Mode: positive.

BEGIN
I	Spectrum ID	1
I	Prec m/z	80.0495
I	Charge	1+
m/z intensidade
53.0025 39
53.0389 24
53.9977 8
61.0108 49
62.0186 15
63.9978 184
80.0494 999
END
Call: Best ion formula, uncertain: C5H6N+. Retention 4.4 min.

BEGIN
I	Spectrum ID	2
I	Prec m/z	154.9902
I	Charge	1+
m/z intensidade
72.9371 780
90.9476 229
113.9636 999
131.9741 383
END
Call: Reads as inorganic or metal-containing ion. Retention 4.6 min.

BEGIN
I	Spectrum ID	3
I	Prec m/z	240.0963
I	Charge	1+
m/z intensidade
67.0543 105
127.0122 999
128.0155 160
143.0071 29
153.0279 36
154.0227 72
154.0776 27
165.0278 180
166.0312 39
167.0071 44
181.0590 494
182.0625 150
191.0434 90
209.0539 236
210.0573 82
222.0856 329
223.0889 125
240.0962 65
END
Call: The ion is C13H17ClNO+. The selected precursor is its M+2 isotope peak. Retention 5.2 min.

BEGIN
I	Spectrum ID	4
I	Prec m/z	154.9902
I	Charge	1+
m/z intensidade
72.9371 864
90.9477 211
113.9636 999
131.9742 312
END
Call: Reads as inorganic or metal-containing ion. Retention 5.3 min.

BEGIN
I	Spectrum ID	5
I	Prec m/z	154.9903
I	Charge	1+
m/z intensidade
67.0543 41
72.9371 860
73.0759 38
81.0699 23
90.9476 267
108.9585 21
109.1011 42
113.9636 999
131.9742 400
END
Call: Reads as inorganic or metal-containing ion. Retention 5.6 min.

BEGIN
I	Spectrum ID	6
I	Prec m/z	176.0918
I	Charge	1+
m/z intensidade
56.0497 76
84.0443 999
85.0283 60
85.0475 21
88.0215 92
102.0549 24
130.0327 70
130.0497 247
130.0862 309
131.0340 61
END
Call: Likely Poly(gamma-ethyl L-glutamate), CCOC(=O)CCC(N)C(=O)O (C7H13NO4, [M+H]+). Retention 6.1 min.
Candidates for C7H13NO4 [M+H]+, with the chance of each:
  76% Poly(gamma-ethyl L-glutamate), CCOC(=O)CCC(N)C(=O)O
  24% something else
Annotated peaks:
  m/z 131.0340 C5H7O4+ loss of C2H7N
  m/z 130.0862 C6H12NO2+ loss of CH2O2
  m/z 130.0497 C5H8NO3+ loss of C2H6O
  m/z 85.0283 C4H5O2+ loss of C3H9NO2
  m/z 84.0443 C4H6NO+ loss of C3H8O3
  m/z 56.0497 C3H6N+

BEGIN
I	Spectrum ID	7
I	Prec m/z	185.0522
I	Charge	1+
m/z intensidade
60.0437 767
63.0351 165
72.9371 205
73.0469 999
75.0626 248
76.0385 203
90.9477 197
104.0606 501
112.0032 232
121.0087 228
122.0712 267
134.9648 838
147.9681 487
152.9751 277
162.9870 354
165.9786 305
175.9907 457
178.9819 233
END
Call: Formula: undetermined. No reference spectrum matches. Retention 6.3 min.

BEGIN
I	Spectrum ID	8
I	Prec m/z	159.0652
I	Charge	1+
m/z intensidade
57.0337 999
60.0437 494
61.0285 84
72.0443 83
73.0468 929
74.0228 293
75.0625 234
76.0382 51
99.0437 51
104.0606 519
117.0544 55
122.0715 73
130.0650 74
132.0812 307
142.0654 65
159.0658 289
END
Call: Best ion formula, uncertain: C7H11O4+. Much of the strong signal is not assigned to this ion. Retention 6.3 min.

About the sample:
Source: Mus musculus
Preparation in this study: Untargeted LC-MS/MS in positive mode with inclusion-list MS2; plasma and retina extracts from newborn mice.
Material: retina
Method: positive mode LC-MS/MS
Dataset: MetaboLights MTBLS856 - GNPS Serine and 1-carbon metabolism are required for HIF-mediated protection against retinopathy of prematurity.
